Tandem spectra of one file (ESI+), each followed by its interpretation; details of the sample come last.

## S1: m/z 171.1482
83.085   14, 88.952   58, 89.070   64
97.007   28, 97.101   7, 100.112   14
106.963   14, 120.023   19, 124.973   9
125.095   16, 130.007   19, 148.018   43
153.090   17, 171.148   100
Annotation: Fragments: 125.095 C8H13O+, 89.070 C3H9N2O+. C9H19N2O+; most likely C9H18N2O as [M+H]+. No structure assigned. tR 315 s.

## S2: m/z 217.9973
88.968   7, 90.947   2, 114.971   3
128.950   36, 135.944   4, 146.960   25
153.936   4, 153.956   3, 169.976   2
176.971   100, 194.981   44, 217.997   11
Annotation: Reads as inorganic or metal-containing ion. (p = 0.80). tR 409 s.

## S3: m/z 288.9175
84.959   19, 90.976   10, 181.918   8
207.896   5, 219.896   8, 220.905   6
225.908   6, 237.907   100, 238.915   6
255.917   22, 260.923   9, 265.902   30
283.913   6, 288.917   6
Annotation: Reads as inorganic or metal-containing ion. (p = 0.80). tR 405 s.

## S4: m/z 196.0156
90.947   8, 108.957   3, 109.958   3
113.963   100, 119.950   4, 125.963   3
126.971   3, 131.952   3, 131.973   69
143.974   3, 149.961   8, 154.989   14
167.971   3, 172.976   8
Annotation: Reads as inorganic or metal-containing ion. (p = 0.80). tR 280 s.

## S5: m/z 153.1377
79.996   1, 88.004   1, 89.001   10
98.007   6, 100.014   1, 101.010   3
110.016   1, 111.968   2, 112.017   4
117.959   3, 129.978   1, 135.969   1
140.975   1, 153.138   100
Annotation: Ion formula probably C9H17N2+. This ion alone may not settle the call. tR 312 s.

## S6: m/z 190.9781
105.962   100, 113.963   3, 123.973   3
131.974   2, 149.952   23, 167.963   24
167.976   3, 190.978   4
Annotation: Reads as inorganic or metal-containing ion. (p = 0.80). tR 406 s.

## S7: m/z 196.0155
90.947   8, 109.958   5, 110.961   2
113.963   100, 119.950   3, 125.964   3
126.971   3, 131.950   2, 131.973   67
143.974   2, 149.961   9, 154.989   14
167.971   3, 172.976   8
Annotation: Reads as inorganic or metal-containing ion. (p = 0.80). tR 347 s.

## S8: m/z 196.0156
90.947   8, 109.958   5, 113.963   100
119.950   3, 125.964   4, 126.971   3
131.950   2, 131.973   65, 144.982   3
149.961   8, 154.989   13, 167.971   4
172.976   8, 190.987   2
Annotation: Reads as inorganic or metal-containing ion. (p = 0.80). tR 373 s.

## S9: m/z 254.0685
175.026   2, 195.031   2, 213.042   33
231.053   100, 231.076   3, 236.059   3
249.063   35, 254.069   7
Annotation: Reads as metal adduct ion. (p = 0.73). tR 252 s.

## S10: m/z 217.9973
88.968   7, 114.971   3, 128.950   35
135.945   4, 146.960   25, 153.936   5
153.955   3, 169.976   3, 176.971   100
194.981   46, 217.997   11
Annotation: Reads as inorganic or metal-containing ion. (p = 0.80). tR 387 s.

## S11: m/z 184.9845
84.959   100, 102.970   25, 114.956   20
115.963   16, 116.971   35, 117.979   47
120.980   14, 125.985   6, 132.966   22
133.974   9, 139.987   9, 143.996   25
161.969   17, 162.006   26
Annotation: Reads as inorganic or metal-containing ion. (p = 0.80). tR 337 s.

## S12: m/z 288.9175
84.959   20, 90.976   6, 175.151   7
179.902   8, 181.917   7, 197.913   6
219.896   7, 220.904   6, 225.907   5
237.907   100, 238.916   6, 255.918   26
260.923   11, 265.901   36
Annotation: Reads as inorganic or metal-containing ion. (p = 0.80). tR 335 s.

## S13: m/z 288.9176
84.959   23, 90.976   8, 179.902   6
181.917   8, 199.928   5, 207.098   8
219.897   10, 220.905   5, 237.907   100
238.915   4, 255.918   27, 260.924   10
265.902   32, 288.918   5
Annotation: Reads as inorganic or metal-containing ion. (p = 0.80). tR 367 s.

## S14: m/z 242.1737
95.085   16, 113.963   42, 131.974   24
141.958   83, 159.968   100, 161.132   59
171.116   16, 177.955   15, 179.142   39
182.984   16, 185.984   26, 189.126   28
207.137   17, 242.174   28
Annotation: Neutral losses: H2O + NH3 to 207.137. Ion formula probably C13H24NO3+. Much of the strong signal is not assigned to this ion. tR 369 s.

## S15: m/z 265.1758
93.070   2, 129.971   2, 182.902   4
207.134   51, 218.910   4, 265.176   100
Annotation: Ion formula probably C14H26NaO3+. (p = 0.82). tR 426 s.

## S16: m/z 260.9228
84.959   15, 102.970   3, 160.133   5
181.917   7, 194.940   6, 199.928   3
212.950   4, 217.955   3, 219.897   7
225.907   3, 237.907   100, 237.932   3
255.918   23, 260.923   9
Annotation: Reads as inorganic or metal-containing ion. (p = 0.80). tR 273 s.

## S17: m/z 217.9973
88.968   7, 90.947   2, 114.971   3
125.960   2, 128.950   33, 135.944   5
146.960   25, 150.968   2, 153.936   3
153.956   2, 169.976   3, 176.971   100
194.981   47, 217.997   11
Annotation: Reads as inorganic or metal-containing ion. (p = 0.80). tR 349 s.

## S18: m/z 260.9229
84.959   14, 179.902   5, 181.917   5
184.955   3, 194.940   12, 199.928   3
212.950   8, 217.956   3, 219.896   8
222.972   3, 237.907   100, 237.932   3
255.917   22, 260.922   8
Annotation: Reads as inorganic or metal-containing ion. (p = 0.80). tR 250 s.

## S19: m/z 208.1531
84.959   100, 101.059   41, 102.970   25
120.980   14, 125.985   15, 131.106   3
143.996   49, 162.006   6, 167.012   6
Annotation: C9H22NO4+; most likely C9H18O4 as [M+NH4]+. No structure assigned. Much of the strong signal is not assigned to this ion. tR 312 s.

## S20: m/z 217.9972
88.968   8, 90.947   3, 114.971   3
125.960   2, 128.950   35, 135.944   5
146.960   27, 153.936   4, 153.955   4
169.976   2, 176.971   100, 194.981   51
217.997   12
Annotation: Reads as inorganic or metal-containing ion. (p = 0.80). tR 301 s.

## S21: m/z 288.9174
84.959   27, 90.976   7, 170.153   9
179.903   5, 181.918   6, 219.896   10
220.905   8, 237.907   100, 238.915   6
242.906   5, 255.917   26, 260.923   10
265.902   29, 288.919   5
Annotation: Reads as inorganic or metal-containing ion. (p = 0.80). tR 297 s.

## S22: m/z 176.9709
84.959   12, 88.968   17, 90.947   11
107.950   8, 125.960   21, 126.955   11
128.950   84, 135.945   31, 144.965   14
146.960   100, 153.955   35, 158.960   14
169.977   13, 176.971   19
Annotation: Reads as inorganic or metal-containing ion. (p = 0.80). tR 387 s.

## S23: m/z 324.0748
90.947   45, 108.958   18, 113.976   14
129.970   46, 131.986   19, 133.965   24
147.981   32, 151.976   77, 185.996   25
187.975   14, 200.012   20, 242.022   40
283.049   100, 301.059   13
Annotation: Likely iron adduct ion: FeC13H20N2O4+. (p = 0.84). tR 310 s.

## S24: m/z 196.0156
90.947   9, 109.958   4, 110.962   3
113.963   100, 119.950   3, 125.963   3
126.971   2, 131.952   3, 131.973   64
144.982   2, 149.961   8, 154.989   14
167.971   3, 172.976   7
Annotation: Reads as inorganic or metal-containing ion. (p = 0.80). tR 420 s.

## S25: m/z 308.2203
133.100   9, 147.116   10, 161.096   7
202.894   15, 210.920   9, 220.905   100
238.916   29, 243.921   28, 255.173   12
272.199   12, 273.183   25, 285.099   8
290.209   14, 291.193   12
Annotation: Neutral losses: NH3 to 291.193, H2O to 290.209, H2O + NH3 to 273.183, 2 H2O to 272.199. Ion formula probably C18H30NO3+. This spectrum alone may not be enough to confirm it. Much of the strong signal is not assigned to this ion. tR 401 s.

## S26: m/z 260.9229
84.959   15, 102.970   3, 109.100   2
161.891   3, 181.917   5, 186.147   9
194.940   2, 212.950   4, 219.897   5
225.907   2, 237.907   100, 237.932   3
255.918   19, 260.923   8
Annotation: Reads as inorganic or metal-containing ion. (p = 0.80). tR 329 s.

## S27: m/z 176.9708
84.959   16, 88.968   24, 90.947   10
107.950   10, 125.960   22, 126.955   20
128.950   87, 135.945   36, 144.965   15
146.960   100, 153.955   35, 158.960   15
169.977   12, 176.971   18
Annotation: Reads as inorganic or metal-containing ion. (p = 0.80). tR 418 s.

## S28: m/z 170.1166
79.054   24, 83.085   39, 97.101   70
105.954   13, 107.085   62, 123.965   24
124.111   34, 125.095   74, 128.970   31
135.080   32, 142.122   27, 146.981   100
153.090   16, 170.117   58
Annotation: Neutral losses: CO to 142.122, H2O + NH3 to 135.080, CH3NO to 125.095, CH2O2 to 124.111. Ion formula C9H16NO2+; adduct and structure open. Possibly formed in the source. (p = 1.00). tR 319 s.

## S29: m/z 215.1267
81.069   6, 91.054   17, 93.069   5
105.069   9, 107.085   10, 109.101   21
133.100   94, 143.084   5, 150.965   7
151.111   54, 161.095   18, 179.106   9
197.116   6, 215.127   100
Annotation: Neutral losses: 2 H2O to 179.106, 3 H2O to 161.095, CH2O2 + H2O to 151.111. A weak lead: FA 11:2;O2, C11H18O4, [M+H]+. (p = 0.61). tR 345 s.

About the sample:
Mass spectrometer: Q Exactive
Run type: blank
Study: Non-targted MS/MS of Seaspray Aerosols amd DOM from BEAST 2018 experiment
Keywords: DOM, Seaspray, Aerosol
Accession: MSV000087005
